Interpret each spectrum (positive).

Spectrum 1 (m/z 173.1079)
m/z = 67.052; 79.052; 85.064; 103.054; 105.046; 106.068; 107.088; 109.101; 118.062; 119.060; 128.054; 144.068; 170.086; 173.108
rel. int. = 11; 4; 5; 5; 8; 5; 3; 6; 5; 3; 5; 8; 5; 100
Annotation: Ion formula probably C11H13N2+. This scan alone may not settle the call. Eluted at 1233 s.

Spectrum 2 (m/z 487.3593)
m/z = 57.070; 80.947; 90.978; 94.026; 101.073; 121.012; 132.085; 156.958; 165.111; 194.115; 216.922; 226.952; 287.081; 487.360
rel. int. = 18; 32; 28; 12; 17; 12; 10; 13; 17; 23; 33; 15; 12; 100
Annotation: By mass alone: 57.070 C4H9+. Eluted at 1218 s.

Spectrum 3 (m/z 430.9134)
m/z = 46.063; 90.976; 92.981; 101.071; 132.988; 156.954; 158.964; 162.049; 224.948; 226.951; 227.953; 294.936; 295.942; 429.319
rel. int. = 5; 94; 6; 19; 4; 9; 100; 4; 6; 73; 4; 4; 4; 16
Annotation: Reads as salt cluster ion (C6H6O12Na7+). Eluted at 1226 s.

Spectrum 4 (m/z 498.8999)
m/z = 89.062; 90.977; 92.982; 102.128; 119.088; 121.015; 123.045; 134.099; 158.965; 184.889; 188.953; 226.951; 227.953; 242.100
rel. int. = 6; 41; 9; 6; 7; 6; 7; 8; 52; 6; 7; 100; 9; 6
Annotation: Reads as inorganic or metal-containing ion. Eluted at 1232 s.

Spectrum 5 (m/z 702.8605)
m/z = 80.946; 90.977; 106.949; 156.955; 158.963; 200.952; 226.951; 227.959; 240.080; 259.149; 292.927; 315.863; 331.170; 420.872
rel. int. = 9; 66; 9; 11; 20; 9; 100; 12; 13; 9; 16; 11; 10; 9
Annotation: Reads as salt cluster ion (C7H14O21P2Na9+). This scan alone may not settle the call. Eluted at 1219 s.

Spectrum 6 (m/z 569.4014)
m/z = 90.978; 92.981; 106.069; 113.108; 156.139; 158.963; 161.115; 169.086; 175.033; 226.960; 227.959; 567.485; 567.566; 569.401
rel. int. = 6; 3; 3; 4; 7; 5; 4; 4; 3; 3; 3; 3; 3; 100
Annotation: By mass alone: 156.139 C9H18NO+, 113.108 C6H13N2+. Eluted at 1223 s.

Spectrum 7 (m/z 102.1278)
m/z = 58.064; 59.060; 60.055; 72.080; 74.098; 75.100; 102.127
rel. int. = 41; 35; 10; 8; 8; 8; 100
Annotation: Composition C6H16N+; not identified further. This scan alone may not settle the call. Eluted at 1231 s.

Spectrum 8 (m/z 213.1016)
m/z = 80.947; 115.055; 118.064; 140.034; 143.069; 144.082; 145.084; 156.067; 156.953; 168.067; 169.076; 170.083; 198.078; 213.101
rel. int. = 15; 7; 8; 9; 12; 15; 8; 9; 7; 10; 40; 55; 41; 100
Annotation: C13H13N2O+; most likely C13H12N2O as [M+H]+. No structure assigned. This scan alone may not settle the call. Eluted at 1237 s.
Candidates for C13H12N2O [M+H]+, with the chance of each: 23% Harmine, COc1ccc2c(c1)[nH]c1c(C)nccc12; 11% 6-Methoxyharman, COc1ccc2[nH]c3c(C)nccc3c2c1; 66% not listed
Peaks: 213.101 = C13H13N2O+ precursor; 198.078 = C12H10N2O+•; 170.083 = C11H10N2+•; 169.076 = C11H9N2+ (C2H4O lost); 144.082 = C10H10N+ (C3H3NO lost); 115.055 = C9H7+ (C4H6N2O lost)

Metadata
Sample origin: Pseudomonas aeruginosa
Instrument: timsTOF Pro
Study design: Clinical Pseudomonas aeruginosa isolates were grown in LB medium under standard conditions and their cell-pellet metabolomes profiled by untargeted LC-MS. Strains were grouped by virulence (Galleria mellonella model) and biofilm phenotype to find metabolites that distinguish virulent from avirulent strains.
Medium: LB medium
Extract: methanol
Method: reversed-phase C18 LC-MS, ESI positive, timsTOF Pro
Time: grown to OD600 about 2
Material: bacterial cell pellet
Strain: isolate CH2860
Study: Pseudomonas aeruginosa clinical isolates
